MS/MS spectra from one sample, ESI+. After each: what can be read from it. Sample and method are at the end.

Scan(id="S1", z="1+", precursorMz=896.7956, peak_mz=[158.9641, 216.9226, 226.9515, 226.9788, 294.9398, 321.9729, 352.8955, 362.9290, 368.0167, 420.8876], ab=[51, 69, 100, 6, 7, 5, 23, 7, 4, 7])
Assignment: Likely salt cluster ion: C12H12O24ClNa14+. Estimated probability 0.86. Observed at 8.3 min. CE 50.

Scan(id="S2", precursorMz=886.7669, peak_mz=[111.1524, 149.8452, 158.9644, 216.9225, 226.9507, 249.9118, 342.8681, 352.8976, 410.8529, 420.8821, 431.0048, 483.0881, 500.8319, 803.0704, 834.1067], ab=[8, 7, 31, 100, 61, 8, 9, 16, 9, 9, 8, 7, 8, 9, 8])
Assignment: Likely salt cluster ion: C11H11O22Cl2Na14+. Estimated probability 0.91. Observed at 8.3 min. CE 50.

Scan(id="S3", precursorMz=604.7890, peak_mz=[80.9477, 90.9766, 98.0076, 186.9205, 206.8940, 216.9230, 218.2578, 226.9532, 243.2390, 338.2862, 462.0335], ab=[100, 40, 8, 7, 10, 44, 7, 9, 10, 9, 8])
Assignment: Reads as inorganic or metal-containing ion. Estimated probability 0.80. Observed at 8.3 min. CE 50.

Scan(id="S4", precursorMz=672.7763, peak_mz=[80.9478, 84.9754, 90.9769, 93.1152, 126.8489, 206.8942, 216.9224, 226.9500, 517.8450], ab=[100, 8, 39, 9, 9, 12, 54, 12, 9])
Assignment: Reads as inorganic or metal-containing ion. Estimated probability 0.80. Observed at 8.3 min. CE 50.

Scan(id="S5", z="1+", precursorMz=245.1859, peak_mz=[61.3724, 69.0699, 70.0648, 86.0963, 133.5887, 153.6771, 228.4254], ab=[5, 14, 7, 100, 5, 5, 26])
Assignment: [M+H]+ of C12H24N2O3; a weak lead is H-Leu-Ile-OH, CCC(C)C(NC(=O)C(N)CC(C)C)C(=O)O or something close to it. Likely class: Carboxylic acids and derivatives. Estimated probability 0.58. Observed at 8.3 min. CE 50.
Assigned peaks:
- 69.0699 C5H9+
- 70.0648 C4H8N+
- 86.0963 C5H12N+

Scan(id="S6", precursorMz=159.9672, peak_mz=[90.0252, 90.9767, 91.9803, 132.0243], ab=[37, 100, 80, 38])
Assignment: Reads as inorganic or metal-containing ion. Estimated probability 0.65. The spectrum may be mixed. Observed at 8.3 min. CE 50.

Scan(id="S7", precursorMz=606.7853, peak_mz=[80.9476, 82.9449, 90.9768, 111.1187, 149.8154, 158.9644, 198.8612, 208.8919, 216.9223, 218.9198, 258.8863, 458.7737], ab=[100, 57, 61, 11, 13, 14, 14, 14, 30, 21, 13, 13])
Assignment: Reads as inorganic or metal-containing ion. Estimated probability 0.80. Observed at 8.3 min. CE 50.

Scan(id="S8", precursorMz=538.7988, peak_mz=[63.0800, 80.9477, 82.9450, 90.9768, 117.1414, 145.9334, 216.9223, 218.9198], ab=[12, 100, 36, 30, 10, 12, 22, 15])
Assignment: Reads as inorganic or metal-containing ion. Estimated probability 0.80. Observed at 8.3 min. CE 50.

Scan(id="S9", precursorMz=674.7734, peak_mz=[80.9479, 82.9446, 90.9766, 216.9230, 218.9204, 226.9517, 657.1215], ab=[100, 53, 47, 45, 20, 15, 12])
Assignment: Reads as inorganic or metal-containing ion. Estimated probability 0.80. Observed at 8.3 min. CE 50.

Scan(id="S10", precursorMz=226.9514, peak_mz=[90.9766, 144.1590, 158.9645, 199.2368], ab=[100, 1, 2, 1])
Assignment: Reads as inorganic or metal-containing ion. Estimated probability 0.65. Observed at 8.3 min. CE 50.

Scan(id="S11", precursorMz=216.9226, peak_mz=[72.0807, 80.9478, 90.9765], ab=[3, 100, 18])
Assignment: Likely salt cluster ion: C2O2ClF3Na3+. Estimated probability 0.97. Observed at 8.3 min. CE 50.

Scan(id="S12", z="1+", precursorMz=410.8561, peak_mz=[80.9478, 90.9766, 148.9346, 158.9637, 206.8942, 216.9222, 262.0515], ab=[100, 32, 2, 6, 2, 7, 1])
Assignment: Reads as inorganic or metal-containing ion. Estimated probability 0.80. Observed at 8.3 min. CE 50.

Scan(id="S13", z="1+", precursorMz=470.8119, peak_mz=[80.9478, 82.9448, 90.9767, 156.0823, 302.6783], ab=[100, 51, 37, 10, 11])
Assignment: Reads as inorganic or metal-containing ion. Estimated probability 0.80. Observed at 8.3 min. CE 50.

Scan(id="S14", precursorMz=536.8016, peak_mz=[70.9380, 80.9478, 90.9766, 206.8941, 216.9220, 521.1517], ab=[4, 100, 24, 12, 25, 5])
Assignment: Reads as inorganic or metal-containing ion. Estimated probability 0.80. Observed at 8.3 min. CE 50.

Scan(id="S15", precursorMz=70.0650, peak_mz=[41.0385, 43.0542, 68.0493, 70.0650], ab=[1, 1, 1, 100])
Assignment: Composition C4H8N+; not identified further. May be an in-source fragment. Estimated probability 0.99. Observed at 8.3 min. CE 50.
Assigned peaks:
- 41.0385 C3H5+ loss of CH3N
- 43.0542 C3H7+ loss of HCN
- 70.0650 C4H8N+ (precursor)

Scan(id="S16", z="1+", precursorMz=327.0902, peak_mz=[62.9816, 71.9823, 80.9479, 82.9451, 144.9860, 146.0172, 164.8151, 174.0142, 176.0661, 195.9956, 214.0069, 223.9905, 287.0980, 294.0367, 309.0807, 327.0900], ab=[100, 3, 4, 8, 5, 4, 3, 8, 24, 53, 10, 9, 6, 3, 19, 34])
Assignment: Best ion formula, uncertain: C12H21N2NaO3PS+. This ion alone may not settle the call. Observed at 8.3 min. CE 50.

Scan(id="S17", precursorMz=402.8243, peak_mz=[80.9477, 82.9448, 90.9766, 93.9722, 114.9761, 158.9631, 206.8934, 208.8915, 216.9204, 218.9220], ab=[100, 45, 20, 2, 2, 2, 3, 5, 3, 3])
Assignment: Reads as inorganic or metal-containing ion. Estimated probability 0.80. Observed at 8.3 min. CE 50.

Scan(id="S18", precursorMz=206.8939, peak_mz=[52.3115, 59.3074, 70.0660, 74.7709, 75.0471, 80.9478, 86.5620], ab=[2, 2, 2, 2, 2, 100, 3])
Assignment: Likely salt cluster ion: CHO2Cl2Na4+. A better scan would help confirm this. Estimated probability 0.95. Observed at 8.3 min. CE 50.

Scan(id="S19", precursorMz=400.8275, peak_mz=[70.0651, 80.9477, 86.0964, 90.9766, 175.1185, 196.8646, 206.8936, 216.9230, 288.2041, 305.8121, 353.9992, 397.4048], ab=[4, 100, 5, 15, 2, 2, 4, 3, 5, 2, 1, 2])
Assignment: Reads as inorganic or metal-containing ion. Estimated probability 0.80. Observed at 8.3 min. CE 50.

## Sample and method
Organism: Escherichia coli
MS platform: Thermo Orbitrap Exploris 240
Sample metadata: treatment: untreated growth control; time: 0 h; material: culture supernatant; strain: clinical isolate
Data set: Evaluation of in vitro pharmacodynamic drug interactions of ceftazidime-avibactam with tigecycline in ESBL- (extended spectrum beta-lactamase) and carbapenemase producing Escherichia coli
